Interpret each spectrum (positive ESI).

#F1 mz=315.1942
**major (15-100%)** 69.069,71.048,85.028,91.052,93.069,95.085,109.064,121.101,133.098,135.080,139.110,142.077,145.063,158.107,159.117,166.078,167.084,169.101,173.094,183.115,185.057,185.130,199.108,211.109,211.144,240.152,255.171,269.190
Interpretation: Likely formula C20H26O3 ([M+H]+, ion C20H27O3+). Observed at 15.0 min.
Assigned peaks: 69.069 = C5H9+; 85.028 = C4H5O2+; 93.069 = C7H9+; 95.085 = C7H11+; 109.064 = C7H9O+; 121.101 = C9H13+; 135.080 = C9H11O+; 142.077 = C11H10+•; 159.117 = C12H15+; 166.078 = C13H10+•; 169.101 = C13H13+; 240.152 = C17H20O+•; 269.190 = C19H25O+ loss of CH2O2
Candidates for C20H26O3 [M+H]+, with the chance of each: 32% 4-Oxoretinoic acid, CC(C=CC1=C(C)C(=O)CCC1(C)C)=CC=CC(C)=CC(=O)O; 68% something else

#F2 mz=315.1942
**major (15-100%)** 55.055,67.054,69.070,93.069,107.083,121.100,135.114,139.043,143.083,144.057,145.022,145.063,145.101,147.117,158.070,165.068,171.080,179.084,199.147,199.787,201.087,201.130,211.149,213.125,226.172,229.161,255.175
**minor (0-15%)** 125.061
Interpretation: The ion is C20H27O3+. Observed at 15.0 min.

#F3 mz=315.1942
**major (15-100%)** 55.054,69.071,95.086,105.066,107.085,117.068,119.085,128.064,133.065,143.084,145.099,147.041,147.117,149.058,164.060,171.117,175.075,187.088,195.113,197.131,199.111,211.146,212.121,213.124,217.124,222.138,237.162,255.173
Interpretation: The ion is C20H27O3+. Observed at 15.0 min.

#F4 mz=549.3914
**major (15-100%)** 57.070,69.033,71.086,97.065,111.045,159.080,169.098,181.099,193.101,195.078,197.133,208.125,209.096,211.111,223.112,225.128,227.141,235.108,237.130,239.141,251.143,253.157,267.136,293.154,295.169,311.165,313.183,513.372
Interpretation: Ion formula probably C36H53O4+. Observed at 15.0 min.
Assigned peaks: 57.070 = C4H9+; 69.033 = C4H5O+; 71.086 = C5H11+; 97.065 = C6H9O+; 111.045 = C6H7O2+; 159.080 = C11H11O+; 193.101 = C15H13+; 197.133 = C15H17+; 208.125 = C16H16+•; 209.096 = C15H13O+; 211.111 = C15H15O+; 223.112 = C16H15O+; 225.128 = C16H17O+; 251.143 = C18H19O+; 293.154 = C20H21O2+; 295.169 = C20H23O2+; 311.165 = C20H23O3+; 513.372 = C36H49O2+ loss of 2 H2O

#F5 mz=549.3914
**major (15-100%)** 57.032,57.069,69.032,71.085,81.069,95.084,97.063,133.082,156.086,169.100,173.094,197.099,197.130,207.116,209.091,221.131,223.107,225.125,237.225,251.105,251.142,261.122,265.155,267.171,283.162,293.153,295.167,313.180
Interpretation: Ion formula probably C36H53O4+. This scan alone may not settle the call. Much of the strong signal is not assigned to this ion. Observed at 15.0 min.

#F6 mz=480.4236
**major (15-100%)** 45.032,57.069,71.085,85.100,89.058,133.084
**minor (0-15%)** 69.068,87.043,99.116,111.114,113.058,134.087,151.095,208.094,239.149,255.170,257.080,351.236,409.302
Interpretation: Ion formula probably C26H58NO6+. This spectrum alone may not be enough to confirm it. Observed at 15.0 min.

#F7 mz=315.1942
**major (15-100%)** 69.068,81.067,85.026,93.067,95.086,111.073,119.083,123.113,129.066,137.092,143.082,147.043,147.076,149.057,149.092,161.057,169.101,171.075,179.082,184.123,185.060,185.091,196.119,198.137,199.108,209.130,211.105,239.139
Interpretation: Ion formula probably C20H27O3+. Much of the strong signal is not assigned to this ion. Observed at 15.0 min.

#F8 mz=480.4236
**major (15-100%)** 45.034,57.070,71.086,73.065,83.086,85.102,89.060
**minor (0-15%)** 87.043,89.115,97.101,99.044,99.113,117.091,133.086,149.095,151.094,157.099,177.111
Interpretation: Likely formula C26H54O6 ([M+NH4]+, ion C26H58NO6+). Class: Organooxygen compounds. Observed at 15.0 min.
Assigned peaks: 45.034 = C2H5O+; 57.070 = C4H9+; 71.086 = C5H11+; 73.065 = C4H9O+; 83.086 = C6H11+; 99.044 = C5H7O2+; 117.091 = C6H13O2+; 149.095 = C10H13O+
Candidates for C26H54O6 [M+NH4]+, with the chance of each: 30% 2-[2-[2-[2-(2-hexadecoxyethoxy)ethoxy]ethoxy]ethoxy]ethanol, CCCCCCCCCCCCCCCCOCCOCCOCCOCCOCCO; 70% something else

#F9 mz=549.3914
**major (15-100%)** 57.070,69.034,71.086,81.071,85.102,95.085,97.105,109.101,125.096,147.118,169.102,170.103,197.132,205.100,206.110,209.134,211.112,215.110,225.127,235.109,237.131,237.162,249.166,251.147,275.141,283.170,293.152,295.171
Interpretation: Ion formula probably C36H53O4+. Observed at 15.0 min.
Assigned peaks: 57.070 = C4H9+; 69.034 = C4H5O+; 71.086 = C5H11+; 81.071 = C6H9+; 85.102 = C6H13+; 95.085 = C7H11+; 109.101 = C8H13+; 125.096 = C8H13O+; 197.132 = C15H17+; 205.100 = C16H13+; 206.110 = C16H14+•; 211.112 = C15H15O+; 225.127 = C16H17O+; 283.170 = C19H23O2+

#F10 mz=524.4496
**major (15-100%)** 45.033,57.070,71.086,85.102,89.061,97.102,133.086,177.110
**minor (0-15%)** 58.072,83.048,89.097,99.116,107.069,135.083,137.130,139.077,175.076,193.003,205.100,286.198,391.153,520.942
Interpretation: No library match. No confident formula. By mass alone: 133.086 C6H13O3+, 71.086 C5H11+, 57.070 C4H9+, 45.033 C2H5O+. Possible markers: 133.086 (polyethylene glycol unit). Observed at 15.0 min.

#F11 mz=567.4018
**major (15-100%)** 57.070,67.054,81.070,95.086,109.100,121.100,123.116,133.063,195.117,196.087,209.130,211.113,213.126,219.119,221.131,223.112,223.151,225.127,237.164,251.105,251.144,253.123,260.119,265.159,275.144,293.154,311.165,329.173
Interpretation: Ion formula probably C36H55O5+. Observed at 15.0 min.
Assigned peaks: 57.070 = C4H9+; 67.054 = C5H7+; 81.070 = C6H9+; 95.086 = C7H11+; 121.100 = C9H13+; 123.116 = C9H15+; 195.117 = C15H15+; 211.113 = C15H15O+; 223.112 = C16H15O+; 225.127 = C16H17O+; 237.164 = C18H21+; 251.144 = C18H19O+; 253.123 = C17H17O2+; 260.119 = C19H16O+•; 265.159 = C19H21O+; 275.144 = C20H19O+; 293.154 = C20H21O2+; 311.165 = C20H23O3+

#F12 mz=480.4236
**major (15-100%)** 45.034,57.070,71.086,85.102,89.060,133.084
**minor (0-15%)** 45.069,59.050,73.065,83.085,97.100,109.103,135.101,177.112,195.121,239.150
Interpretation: Likely formula C26H54O6 ([M+NH4]+, ion C26H58NO6+). Class: Organooxygen compounds. Observed at 15.0 min.
Assigned peaks: 45.034 = C2H5O+; 57.070 = C4H9+; 59.050 = C3H7O+; 71.086 = C5H11+; 85.102 = C6H13+; 97.100 = C7H13+; 135.101 = C6H15O3+
Candidates for C26H54O6 [M+NH4]+, with the chance of each: 30% 2-[2-[2-[2-(2-hexadecoxyethoxy)ethoxy]ethoxy]ethoxy]ethanol, CCCCCCCCCCCCCCCCOCCOCCOCCOCCOCCO; 70% something else

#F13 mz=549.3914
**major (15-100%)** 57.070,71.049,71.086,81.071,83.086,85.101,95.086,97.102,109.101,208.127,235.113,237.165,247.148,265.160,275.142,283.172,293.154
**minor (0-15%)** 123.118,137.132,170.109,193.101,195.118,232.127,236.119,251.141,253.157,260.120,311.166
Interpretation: Ion formula probably C36H53O4+. Observed at 15.0 min.
Assigned peaks: 57.070 = C4H9+; 71.049 = C4H7O+; 71.086 = C5H11+; 81.071 = C6H9+; 83.086 = C6H11+; 85.101 = C6H13+; 95.086 = C7H11+; 97.102 = C7H13+; 109.101 = C8H13+; 137.132 = C10H17+; 193.101 = C15H13+; 195.118 = C15H15+; 236.119 = C17H16O+•; 237.165 = C18H21+; 247.148 = C19H19+; 265.160 = C19H21O+; 275.142 = C20H19O+; 293.154 = C20H21O2+

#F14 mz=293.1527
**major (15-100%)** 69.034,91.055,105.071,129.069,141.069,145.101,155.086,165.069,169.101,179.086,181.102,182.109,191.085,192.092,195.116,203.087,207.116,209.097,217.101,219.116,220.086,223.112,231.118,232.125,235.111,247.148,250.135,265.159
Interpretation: Ion formula probably C20H21O2+. May be an in-source fragment. Observed at 15.0 min.
Assigned peaks: 69.034 = C4H5O+; 91.055 = C7H7+; 105.071 = C8H9+; 129.069 = C10H9+; 145.101 = C11H13+; 155.086 = C12H11+; 165.069 = C13H9+; 169.101 = C13H13+; 179.086 = C14H11+; 181.102 = C14H13+; 182.109 = C14H14+•; 191.085 = C15H11+; 195.116 = C15H15+ loss of C5H6O2; 207.116 = C16H15+ loss of C4H6O2; 217.101 = C17H13+ loss of C3H8O2; 219.116 = C17H15+ loss of C3H6O2; 223.112 = C16H15O+ loss of C4H6O; 231.118 = C18H15+ loss of C2H6O2; 232.125 = C18H16+•; 235.111 = C17H15O+ loss of C3H6O; 247.148 = C19H19+ loss of CH2O2; 250.135 = C18H18O+•; 265.159 = C19H21O+ loss of CO

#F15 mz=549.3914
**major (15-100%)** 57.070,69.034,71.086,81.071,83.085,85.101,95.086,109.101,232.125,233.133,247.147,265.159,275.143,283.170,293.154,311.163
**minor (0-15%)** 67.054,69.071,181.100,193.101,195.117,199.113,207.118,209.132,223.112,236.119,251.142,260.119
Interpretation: Ion formula probably C36H53O4+. Observed at 15.1 min.
Assigned peaks: 57.070 = C4H9+; 67.054 = C5H7+; 69.034 = C4H5O+; 69.071 = C5H9+; 71.086 = C5H11+; 81.071 = C6H9+; 83.085 = C6H11+; 85.101 = C6H13+; 95.086 = C7H11+; 109.101 = C8H13+; 193.101 = C15H13+; 195.117 = C15H15+; 199.113 = C14H15O+; 207.118 = C16H15+; 209.132 = C16H17+; 223.112 = C16H15O+; 232.125 = C18H16+•; 233.133 = C18H17+; 236.119 = C17H16O+•; 247.147 = C19H19+; 251.142 = C18H19O+; 260.119 = C19H16O+•; 265.159 = C19H21O+; 275.143 = C20H19O+; 283.170 = C19H23O2+; 293.154 = C20H21O2+; 311.163 = C20H23O3+

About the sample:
Organism or sample type: Sandwithia guyanensis
Mass spectrometer: 6520 Quadrupole Time-of-Flight LC/MS
Preparation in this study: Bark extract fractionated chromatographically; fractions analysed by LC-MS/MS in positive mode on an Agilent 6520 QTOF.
This injection: fraction: F14; material: bark
Data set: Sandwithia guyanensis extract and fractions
